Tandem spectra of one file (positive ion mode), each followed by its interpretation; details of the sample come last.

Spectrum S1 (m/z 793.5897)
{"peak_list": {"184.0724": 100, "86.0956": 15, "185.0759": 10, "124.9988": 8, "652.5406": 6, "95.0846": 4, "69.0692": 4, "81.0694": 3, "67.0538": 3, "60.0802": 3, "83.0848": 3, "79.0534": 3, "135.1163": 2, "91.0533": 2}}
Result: Probably PC O-38:6, C46H82NO7P, as [M+H]+. The selected precursor is its M+1 isotope peak. tR 14.4 min.

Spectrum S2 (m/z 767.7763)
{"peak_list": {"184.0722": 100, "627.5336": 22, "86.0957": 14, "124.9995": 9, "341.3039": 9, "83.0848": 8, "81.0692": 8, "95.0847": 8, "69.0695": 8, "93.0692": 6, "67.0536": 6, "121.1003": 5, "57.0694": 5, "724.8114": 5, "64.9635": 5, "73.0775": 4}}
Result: Fragments with one fitting formula: 121.1003 C9H13+, 95.0847 C7H11+, 93.0692 C7H9+, 86.0957 C5H12N+, 83.0848 C6H11+, 81.0692 C6H9+, 69.0695 C5H9+, 67.0536 C5H7+, 57.0694 C4H9+. tR 14.5 min.

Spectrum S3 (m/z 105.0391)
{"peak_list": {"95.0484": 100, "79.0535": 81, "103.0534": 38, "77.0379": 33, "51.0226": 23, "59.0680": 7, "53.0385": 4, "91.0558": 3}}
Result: Unassigned. tR 14.7 min.

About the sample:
Instrument: Orbitrap Fusion Lumos
Method: C18 HSS T3, positive mode
Run type: blank
Dataset: RM 8231 Frozen Human Plasma Suite for Metabolomics (Fusion Lumos)
